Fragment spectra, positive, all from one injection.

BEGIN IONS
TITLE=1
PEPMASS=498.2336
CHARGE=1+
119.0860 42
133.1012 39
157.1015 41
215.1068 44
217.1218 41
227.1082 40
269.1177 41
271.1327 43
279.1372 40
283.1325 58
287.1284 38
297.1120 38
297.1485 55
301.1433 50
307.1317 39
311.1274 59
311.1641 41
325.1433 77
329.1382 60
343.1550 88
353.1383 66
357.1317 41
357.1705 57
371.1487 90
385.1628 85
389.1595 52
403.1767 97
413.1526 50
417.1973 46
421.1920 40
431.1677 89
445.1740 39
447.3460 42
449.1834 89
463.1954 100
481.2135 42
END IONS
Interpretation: Neutral losses: H2O + NH3 to 463.1954. Ion formula C24H36NO10+; adduct and structure open. Elutes at 454 s.

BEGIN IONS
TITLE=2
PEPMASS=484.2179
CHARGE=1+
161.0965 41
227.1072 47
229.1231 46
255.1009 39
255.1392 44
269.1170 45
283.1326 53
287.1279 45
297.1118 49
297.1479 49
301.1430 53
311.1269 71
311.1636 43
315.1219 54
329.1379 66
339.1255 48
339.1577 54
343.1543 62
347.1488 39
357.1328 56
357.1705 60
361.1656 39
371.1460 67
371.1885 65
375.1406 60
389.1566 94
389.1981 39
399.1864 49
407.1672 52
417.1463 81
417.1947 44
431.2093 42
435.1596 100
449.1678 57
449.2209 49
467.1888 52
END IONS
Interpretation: Likely formula C23H30O10 ([M+NH4]+, ion C23H34NO10+). Elutes at 455 s.

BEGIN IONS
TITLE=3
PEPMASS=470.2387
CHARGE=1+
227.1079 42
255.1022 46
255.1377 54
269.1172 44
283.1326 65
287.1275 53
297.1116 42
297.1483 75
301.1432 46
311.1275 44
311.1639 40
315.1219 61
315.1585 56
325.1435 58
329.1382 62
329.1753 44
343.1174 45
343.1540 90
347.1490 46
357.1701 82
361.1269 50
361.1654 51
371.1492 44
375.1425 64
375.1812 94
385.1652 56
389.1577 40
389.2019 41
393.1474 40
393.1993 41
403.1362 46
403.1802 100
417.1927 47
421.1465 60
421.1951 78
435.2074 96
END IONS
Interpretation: Ion formula C23H36NO9+; adduct and structure open. Elutes at 457 s.

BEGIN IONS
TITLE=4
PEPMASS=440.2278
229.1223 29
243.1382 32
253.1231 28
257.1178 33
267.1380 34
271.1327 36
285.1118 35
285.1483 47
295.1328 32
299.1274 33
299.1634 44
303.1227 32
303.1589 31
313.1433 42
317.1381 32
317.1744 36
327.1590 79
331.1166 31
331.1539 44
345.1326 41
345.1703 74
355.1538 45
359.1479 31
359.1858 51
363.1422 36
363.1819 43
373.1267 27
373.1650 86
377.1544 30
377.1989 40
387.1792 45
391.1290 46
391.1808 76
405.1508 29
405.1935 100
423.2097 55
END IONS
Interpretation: Likely formula C22H30O8 ([M+NH4]+, ion C22H34NO8+). Elutes at 458 s.

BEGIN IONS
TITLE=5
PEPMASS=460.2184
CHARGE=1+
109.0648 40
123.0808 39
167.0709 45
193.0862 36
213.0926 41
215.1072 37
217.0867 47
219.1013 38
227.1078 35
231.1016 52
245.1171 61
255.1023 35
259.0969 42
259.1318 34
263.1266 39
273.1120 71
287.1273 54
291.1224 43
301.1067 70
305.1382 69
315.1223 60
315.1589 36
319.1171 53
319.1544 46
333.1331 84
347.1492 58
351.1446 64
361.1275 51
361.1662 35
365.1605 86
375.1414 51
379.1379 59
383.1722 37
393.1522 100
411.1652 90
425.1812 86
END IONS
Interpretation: Neutral losses: H2O + NH3 to 425.1812. Likely formula C21H30O10 ([M+NH4]+, ion C21H34NO10+). Elutes at 458 s.

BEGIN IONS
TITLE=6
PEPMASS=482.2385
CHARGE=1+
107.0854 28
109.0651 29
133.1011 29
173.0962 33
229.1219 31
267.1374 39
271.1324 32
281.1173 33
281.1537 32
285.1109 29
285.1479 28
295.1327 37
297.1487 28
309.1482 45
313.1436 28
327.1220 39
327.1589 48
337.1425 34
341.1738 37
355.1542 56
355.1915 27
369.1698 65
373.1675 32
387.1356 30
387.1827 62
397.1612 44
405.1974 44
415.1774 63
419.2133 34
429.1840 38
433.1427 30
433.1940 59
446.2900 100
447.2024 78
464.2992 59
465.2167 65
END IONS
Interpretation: Neutral losses: H2O + NH3 to 447.2024. Ion formula C24H36NO9+; adduct and structure open. Elutes at 459 s.

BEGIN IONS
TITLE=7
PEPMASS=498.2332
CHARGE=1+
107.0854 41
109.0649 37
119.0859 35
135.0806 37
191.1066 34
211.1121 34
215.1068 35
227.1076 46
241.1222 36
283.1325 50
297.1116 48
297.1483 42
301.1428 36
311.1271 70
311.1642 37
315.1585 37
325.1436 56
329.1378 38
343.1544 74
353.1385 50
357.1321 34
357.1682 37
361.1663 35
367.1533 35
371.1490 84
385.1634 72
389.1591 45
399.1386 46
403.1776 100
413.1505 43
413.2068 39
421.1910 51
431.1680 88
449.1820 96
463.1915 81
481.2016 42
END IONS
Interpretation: Tentative composition C24H36NO10+. Elutes at 460 s.

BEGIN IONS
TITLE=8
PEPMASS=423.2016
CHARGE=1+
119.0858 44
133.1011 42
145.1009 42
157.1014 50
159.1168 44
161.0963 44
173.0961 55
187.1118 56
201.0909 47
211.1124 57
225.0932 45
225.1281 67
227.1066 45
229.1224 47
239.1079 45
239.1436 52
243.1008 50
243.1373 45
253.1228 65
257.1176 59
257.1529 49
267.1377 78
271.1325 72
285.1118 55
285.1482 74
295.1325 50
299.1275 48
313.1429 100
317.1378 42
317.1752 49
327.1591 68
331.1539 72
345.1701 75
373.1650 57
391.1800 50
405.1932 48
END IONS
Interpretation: Neutral losses: C6H12O6 to 243.1373. Likely formula C22H30O8 ([M+H]+, ion C22H31O8+). Elutes at 463 s.

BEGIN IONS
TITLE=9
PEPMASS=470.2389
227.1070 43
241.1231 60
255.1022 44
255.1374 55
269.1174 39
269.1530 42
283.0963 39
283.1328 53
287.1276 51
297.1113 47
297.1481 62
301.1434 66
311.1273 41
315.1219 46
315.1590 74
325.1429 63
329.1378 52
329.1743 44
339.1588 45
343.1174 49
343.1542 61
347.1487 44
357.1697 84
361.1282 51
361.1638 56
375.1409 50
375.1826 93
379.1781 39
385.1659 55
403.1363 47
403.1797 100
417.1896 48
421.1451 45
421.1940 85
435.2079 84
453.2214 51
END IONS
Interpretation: Ion formula C23H36NO9+; adduct and structure open. Elutes at 463 s.

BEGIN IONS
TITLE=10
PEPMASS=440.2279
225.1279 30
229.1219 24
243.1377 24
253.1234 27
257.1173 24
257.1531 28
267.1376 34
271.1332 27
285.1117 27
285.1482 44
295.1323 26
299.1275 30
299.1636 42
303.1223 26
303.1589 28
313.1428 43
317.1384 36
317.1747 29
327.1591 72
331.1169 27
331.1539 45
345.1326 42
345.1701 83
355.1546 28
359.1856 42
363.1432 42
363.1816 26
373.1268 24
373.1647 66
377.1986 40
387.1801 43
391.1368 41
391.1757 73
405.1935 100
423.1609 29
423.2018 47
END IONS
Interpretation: Neutral losses: NH3 to 423.2018. Likely formula C22H30O8 ([M+NH4]+, ion C22H34NO8+). Elutes at 464 s.

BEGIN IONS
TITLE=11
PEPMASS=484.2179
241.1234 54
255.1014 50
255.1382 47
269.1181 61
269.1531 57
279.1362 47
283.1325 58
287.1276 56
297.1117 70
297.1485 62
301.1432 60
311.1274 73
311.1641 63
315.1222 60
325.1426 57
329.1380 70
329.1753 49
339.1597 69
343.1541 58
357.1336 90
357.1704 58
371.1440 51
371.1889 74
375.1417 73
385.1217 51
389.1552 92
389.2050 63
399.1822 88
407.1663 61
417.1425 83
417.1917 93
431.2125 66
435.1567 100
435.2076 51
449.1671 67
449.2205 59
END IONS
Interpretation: Ion formula C23H34NO10+; adduct and structure open. This scan alone may not settle the call. Elutes at 466 s.

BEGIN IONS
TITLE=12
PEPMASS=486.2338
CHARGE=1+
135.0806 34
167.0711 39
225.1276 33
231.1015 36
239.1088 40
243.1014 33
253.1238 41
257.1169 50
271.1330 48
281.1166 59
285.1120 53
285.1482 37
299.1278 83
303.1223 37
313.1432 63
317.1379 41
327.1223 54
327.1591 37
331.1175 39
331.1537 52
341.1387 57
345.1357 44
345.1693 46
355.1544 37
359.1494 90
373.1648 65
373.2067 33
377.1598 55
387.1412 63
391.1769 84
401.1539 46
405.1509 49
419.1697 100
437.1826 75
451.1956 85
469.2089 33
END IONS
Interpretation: Neutral losses: H2O + NH3 to 451.1956. Ion formula C23H36NO10+; adduct and structure open. Elutes at 467 s.

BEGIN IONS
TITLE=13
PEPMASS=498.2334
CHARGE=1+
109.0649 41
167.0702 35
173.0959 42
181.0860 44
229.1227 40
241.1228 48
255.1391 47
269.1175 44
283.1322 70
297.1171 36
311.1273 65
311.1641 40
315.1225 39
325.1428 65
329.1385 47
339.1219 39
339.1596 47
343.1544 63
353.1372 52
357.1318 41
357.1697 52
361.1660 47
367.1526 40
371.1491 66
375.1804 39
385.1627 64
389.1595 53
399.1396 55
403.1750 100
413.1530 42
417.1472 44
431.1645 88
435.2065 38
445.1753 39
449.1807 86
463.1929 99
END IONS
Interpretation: Likely formula C24H32O10 ([M+NH4]+, ion C24H36NO10+). Elutes at 467 s.

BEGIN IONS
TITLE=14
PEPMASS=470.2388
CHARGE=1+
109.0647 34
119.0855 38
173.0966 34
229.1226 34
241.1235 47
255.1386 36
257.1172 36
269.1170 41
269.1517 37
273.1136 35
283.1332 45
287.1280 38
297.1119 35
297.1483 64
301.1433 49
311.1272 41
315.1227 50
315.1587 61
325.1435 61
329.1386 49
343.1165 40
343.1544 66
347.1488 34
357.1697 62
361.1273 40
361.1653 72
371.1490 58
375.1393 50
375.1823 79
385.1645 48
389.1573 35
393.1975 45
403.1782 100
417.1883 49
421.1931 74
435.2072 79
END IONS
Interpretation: Likely formula C23H32O9 ([M+NH4]+, ion C23H36NO9+). Elutes at 469 s.

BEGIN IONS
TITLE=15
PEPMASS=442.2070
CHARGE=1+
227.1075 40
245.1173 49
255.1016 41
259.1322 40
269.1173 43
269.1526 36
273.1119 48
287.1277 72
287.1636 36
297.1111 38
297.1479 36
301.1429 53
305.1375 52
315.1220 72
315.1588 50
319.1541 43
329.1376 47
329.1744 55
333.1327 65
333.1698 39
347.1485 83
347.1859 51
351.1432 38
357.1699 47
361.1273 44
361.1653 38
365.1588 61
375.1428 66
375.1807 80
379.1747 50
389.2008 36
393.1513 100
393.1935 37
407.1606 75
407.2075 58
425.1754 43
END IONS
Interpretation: Neutral losses: C3H9NO2 to 351.1432. Likely formula C21H28O9 ([M+NH4]+, ion C21H32NO9+). Elutes at 469 s.

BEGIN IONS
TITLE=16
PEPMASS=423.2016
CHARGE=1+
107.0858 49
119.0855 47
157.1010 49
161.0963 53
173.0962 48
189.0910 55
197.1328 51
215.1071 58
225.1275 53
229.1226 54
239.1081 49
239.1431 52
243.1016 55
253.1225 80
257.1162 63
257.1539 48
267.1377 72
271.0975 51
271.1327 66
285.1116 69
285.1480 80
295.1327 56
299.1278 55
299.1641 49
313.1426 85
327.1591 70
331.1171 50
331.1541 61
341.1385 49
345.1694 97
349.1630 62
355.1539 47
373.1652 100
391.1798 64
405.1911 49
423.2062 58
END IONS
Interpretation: Neutral losses: H2O to 405.1911. Likely formula C22H30O8 ([M+H]+, ion C22H31O8+). Elutes at 470 s.

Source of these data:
Source given for the study: environmental samples
Mass spectrometer: Q Exactive
Study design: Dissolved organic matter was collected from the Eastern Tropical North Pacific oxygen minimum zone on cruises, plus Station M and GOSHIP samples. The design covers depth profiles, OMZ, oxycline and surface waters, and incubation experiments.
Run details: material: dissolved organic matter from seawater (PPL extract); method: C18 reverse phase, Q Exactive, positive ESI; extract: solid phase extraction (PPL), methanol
Data set: Lab ETNP 2017 and 2018
